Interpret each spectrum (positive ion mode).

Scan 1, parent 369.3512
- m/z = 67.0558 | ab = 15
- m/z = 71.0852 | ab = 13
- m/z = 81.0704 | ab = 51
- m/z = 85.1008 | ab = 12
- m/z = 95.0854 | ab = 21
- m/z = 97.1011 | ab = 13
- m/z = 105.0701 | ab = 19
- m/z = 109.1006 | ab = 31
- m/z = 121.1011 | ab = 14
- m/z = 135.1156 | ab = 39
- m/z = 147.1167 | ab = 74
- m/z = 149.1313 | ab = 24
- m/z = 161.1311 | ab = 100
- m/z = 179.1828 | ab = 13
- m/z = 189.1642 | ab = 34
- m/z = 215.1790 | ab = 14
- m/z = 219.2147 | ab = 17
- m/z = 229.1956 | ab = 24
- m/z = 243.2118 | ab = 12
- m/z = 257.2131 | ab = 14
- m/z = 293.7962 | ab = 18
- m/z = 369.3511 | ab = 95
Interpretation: Tentatively Cholesterol, CC(C)CCCC(C)C1CCC2C3CC=C4CC(O)CCC4(C)C3CCC12C or a related isomer (C27H46O, [M+H-H2O]+). Likely class: Steroids and steroid derivatives. Estimated probability 0.56.
Structure candidates, most likely first: Cholesterol, CC(C)CCCC(C)C1CCC2C3CC=C4CC(O)CCC4(C)C3CCC12C as [M+H-H2O]+ 10%; CC(C)=CCCC(C)C1CCC2C3CC=C4CCCCC4(C)C3CCC12C as [M+H]+ 8%; 9,10-seco-5,7,10(19)-cholestatriene, C=C1CCCCC1=CC=C1CCCC2(C)C1CCC2C(C)CCCC(C)C as [M+H]+ 6%; C=C(CCCC(C)C)C1CCC2C3CC=C4CCCCC4(C)C3CCC12C as [M+H]+ 6%; CC(C)CCCC(C)C1CCC2C3C(CCC12C)C1(C)CCC(O)CC12CC32 as [M+H-H2O]+ 5%; not listed 65%
Annotated peaks: 369.3511 precursor; 215.1790 C16H23+; 189.1642 C14H21+; 161.1311 C12H17+; 149.1313 C11H17+; 147.1167 C11H15+; 135.1156 C10H15+; 121.1011 C9H13+; 109.1006 C8H13+; 105.0701 C8H9+; 97.1011 C7H13+; 95.0854 C7H11+; 85.1008 C6H13+; 81.0704 C6H9+; 71.0852 C5H11+

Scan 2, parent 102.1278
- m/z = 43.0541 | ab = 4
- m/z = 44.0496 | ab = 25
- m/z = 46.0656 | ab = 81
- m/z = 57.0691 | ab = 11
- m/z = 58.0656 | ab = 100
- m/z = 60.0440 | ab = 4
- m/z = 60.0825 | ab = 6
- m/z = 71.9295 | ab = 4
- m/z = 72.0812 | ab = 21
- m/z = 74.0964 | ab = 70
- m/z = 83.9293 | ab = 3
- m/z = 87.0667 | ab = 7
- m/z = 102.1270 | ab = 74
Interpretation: Likely Triethylamine, CCN(CC)CC (C6H15N, [M+H]+). Likely class: Organonitrogen compounds. Estimated probability 0.80.
Structure candidates for C6H15N [M+H]+, most likely first: Triethylamine, CCN(CC)CC 80%; not listed 20%
Annotated peaks: 102.1270 precursor; 74.0964 C4H12N+; 72.0812 C4H10N+; 58.0656 C3H8N+; 57.0691 C4H9+; 46.0656 C2H8N+; 44.0496 C2H6N+

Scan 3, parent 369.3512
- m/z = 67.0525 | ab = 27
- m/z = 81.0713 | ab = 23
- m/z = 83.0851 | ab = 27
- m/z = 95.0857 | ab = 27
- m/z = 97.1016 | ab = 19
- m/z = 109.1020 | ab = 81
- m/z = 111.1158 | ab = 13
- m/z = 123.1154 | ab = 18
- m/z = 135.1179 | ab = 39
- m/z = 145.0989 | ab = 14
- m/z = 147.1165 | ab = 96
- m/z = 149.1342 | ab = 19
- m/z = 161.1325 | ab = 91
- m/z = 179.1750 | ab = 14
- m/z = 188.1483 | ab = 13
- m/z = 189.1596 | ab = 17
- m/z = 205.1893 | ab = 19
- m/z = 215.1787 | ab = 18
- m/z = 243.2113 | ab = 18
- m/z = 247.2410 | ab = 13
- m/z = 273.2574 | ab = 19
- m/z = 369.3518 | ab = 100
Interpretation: Tentatively Cholesterol, CC(C)CCCC(C)C1CCC2C3CC=C4CC(O)CCC4(C)C3CCC12C or a related isomer (C27H46O, [M+H-H2O]+).

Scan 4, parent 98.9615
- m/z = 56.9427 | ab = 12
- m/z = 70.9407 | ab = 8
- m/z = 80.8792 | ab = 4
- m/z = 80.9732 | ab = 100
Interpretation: Reads as inorganic or metal-containing ion. Estimated probability 0.80.

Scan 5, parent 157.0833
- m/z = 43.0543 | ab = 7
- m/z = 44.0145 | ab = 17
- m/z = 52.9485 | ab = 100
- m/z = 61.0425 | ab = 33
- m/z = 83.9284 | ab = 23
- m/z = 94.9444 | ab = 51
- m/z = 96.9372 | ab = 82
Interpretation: Reads as inorganic or metal-containing ion. Estimated probability 0.80.

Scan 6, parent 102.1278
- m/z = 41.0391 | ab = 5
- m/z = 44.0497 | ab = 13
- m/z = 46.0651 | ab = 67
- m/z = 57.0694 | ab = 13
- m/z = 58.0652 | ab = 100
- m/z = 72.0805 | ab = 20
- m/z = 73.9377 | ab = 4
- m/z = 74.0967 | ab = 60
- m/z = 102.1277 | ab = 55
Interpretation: Likely Triethylamine, CCN(CC)CC (C6H15N, [M+H]+). Likely class: Organonitrogen compounds. Estimated probability 0.80.
Structure candidates for C6H15N [M+H]+, most likely first: Triethylamine, CCN(CC)CC 80%; not listed 20%
Annotated peaks: 102.1277 precursor; 74.0967 C4H12N+; 72.0805 C4H10N+; 58.0652 C3H8N+; 57.0694 C4H9+; 46.0651 C2H8N+; 44.0497 C2H6N+; 41.0391 C3H5+

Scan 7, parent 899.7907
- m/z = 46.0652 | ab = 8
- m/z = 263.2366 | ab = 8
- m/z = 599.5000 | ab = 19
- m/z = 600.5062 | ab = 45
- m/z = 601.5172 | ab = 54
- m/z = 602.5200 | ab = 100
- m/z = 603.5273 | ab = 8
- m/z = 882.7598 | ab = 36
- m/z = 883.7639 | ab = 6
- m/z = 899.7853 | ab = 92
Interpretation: Neutral losses: NH3 to 882.7598. Small ions: 46.0652 C2H8N+.

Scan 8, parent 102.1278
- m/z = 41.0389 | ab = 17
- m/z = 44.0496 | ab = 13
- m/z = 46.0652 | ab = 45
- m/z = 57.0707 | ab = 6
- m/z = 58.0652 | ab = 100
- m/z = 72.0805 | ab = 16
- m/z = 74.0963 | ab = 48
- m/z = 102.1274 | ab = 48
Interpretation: Likely Triethylamine, CCN(CC)CC (C6H15N, [M+H]+). Likely class: Organonitrogen compounds. Estimated probability 0.80.
Structure candidates for C6H15N [M+H]+, most likely first: Triethylamine, CCN(CC)CC 80%; not listed 20%
Annotated peaks: 102.1274 precursor; 74.0963 C4H12N+; 72.0805 C4H10N+; 58.0652 C3H8N+; 57.0707 C4H9+; 46.0652 C2H8N+; 44.0496 C2H6N+; 41.0389 C3H5+

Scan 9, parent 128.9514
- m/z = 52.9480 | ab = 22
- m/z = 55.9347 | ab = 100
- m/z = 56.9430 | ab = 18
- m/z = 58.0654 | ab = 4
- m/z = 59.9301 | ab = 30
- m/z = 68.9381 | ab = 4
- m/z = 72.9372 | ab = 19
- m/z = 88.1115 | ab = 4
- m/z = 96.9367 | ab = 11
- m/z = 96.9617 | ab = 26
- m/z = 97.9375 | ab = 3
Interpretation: Reads as inorganic or metal-containing ion. Estimated probability 0.80.

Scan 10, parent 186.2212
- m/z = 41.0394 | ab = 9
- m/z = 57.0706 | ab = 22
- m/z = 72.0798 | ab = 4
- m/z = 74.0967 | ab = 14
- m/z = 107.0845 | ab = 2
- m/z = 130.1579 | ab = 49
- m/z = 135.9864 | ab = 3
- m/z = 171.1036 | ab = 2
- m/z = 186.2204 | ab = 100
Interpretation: Ion formula probably C12H28N+. The call may need more than this one scan. Estimated probability 0.82.
Annotated peaks: 186.2204 precursor; 130.1579 C8H20N+; 74.0967 C4H12N+; 72.0798 C4H10N+; 57.0706 C4H9+; 41.0394 C3H5+

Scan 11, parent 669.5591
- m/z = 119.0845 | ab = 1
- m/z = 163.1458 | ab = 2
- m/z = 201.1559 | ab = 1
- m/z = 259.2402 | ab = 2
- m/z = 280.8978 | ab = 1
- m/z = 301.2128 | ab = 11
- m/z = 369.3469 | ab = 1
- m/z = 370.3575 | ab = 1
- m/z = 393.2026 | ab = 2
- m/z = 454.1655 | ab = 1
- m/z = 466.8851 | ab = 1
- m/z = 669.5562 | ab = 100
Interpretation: Probably CE 18:3, C45H74O2, as [M+Na]+. Estimated probability 0.74.
Annotated peaks: 669.5562 precursor; 301.2128 C18H30NaO2+; 119.0845 C9H11+

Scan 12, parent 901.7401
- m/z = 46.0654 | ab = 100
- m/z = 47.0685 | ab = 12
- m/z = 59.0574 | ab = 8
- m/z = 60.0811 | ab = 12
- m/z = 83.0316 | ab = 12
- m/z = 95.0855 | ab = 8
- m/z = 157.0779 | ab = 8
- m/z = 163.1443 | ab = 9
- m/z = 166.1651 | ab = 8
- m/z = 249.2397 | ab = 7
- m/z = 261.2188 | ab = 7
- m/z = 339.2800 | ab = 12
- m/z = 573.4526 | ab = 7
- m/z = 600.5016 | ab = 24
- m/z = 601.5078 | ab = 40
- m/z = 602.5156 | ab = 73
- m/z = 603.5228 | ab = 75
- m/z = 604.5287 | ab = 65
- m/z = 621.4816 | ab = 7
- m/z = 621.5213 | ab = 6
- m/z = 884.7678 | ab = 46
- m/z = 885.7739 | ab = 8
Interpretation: Small ions: 95.0855 C7H11+, 60.0811 C3H10N+, 46.0654 C2H8N+.

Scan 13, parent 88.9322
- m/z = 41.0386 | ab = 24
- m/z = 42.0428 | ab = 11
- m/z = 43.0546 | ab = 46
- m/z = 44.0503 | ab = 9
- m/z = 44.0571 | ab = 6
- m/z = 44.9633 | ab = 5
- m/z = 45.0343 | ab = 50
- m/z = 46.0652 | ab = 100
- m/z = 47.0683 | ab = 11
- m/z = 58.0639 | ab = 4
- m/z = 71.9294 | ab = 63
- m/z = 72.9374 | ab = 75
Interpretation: Likely iron adduct ion: FeHO2+. Estimated probability 0.97.

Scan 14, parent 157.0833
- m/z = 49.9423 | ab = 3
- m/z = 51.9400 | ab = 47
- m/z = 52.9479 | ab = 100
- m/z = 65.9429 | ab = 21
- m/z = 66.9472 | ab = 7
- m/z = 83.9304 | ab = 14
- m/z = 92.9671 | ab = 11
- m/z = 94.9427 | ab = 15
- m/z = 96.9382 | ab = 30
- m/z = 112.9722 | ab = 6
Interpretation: Reads as inorganic or metal-containing ion. Estimated probability 0.80.

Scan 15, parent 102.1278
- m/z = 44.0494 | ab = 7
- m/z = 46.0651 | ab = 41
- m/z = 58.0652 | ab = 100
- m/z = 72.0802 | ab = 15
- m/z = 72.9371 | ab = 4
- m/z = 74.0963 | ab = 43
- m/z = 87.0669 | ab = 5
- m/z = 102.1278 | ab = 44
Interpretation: Likely Triethylamine, CCN(CC)CC (C6H15N, [M+H]+). Likely class: Organonitrogen compounds. Estimated probability 0.80.
Structure candidates for C6H15N [M+H]+, most likely first: Triethylamine, CCN(CC)CC 80%; not listed 20%
Annotated peaks: 102.1278 precursor; 74.0963 C4H12N+; 72.0802 C4H10N+; 58.0652 C3H8N+; 46.0651 C2H8N+; 44.0494 C2H6N+

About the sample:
Organism: Homo sapiens
Instrument: 6545 Q-TOF LC/MS
Study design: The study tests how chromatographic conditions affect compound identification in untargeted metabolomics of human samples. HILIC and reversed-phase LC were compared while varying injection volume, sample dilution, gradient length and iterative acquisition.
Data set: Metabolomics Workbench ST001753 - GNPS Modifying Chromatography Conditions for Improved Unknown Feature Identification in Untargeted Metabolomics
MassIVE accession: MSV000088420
